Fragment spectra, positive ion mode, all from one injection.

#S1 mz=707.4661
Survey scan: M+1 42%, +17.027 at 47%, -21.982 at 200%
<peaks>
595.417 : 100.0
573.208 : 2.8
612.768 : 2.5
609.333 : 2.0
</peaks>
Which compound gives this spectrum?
Best ion formula, uncertain: C38H69NaO8P+. Another ion of the same compound would help confirm this. Observed at 46.6 min. Collision energy 35.

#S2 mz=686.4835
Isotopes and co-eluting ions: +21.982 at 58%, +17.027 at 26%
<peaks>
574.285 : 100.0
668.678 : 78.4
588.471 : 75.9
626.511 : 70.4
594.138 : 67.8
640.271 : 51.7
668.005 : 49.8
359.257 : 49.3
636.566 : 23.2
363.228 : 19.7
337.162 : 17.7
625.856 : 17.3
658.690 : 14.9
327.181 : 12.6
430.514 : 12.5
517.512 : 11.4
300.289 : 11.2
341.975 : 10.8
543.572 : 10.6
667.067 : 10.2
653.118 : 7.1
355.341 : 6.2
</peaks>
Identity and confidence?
Best ion formula, uncertain: C38H70O8P+. The selected precursor is its M+1 isotope peak. Observed at 46.6 min. Collision energy 35.

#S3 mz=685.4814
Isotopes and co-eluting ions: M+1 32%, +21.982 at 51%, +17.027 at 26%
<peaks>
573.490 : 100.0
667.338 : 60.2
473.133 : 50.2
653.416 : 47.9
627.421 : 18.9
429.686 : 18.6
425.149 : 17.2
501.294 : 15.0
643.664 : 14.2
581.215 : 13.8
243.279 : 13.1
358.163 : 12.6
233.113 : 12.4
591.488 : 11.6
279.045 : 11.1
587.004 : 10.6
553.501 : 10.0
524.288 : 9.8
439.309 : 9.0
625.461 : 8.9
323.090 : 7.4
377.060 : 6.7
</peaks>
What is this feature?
Best ion formula, uncertain: C38H70O8P+. Some main peaks are unassigned, so the spectrum may be mixed. Observed at 47.0 min. Collision energy 35.

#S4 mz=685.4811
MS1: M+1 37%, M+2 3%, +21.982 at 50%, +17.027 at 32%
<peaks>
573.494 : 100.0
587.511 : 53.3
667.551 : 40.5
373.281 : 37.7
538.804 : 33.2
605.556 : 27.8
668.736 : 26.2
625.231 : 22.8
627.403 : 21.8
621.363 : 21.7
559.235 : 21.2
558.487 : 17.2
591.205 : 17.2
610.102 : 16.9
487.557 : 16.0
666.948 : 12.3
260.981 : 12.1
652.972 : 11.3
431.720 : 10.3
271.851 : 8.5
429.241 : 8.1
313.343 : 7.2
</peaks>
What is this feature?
Best ion formula, uncertain: C38H70O8P+. Some main peaks are unassigned, so the spectrum may be mixed. Observed at 47.4 min. Collision energy 35.

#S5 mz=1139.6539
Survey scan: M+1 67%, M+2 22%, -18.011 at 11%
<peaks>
1081.603 : 100.0
1121.641 : 33.7 <C60H90KN8O10+>
1010.499 : 4.4 <C52H73KN7O11+>
1111.657 : 2.5
1053.665 : 2.2
1082.657 : 2.0
</peaks>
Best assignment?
[M+K]+ of C60H92N8O11; probably Aureobasidin A, CCC(C)C1NC(=O)C2CCCN2C(=O)C(Cc2ccccc2)N(C)C(=O)C(Cc2ccccc2)NC(=O)C(C(C)C)N(C)C(=O)C(C(C)CC)OC(=O)C(C(C)(C)O)N(C)C(=O)C(CC(C)C)NC(=O)C(C(C)C)N(C)C1=O or a near isomer. Another ion of the same compound would help confirm this. Confidence 0.78. Observed at 47.6 min. Collision energy 35.

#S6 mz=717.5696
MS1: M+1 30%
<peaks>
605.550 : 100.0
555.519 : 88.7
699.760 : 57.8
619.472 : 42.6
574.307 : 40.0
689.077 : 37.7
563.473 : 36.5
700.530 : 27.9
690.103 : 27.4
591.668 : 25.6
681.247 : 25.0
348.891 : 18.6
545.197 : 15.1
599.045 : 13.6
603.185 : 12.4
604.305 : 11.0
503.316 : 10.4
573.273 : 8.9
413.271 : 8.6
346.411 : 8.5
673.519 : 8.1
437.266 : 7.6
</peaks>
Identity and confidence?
A weak lead: HexCer 34:1;O3, C40H77NO9, [M+H]+. The selected precursor is its M+1 isotope peak. Confidence 0.64. Observed at 48.3 min. Collision energy 35.

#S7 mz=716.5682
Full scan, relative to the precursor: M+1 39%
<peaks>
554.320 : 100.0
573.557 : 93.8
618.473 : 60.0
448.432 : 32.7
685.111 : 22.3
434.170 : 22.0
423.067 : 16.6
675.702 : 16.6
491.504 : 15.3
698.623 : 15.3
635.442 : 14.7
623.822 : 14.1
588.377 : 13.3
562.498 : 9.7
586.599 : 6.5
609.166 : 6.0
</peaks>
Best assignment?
Best ion formula, uncertain: C40H78NO9+. A better scan would help confirm this. Some main peaks are unassigned, so the spectrum may be mixed. Observed at 48.3 min. Collision energy 35.

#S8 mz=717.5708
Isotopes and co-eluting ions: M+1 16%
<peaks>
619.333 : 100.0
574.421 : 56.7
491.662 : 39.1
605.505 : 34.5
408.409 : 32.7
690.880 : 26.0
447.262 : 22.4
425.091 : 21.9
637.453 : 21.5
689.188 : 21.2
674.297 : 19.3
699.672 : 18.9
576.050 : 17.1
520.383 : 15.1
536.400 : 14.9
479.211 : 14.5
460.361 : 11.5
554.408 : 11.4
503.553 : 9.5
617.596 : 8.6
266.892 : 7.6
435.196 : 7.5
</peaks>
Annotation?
Best ion formula, uncertain: C40H78NO9+. The selected precursor is its M+1 isotope peak. Observed at 48.3 min. Collision energy 35.

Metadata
Source given for the study: Brassica oleracea var. capitata
Mass spectrometer: LTQ-FT (Thermo Fisher Scientific)
Run details: tissue: leaf; organism: Brassica oleracea var. capitata; cultivar: Hatukoi
Study: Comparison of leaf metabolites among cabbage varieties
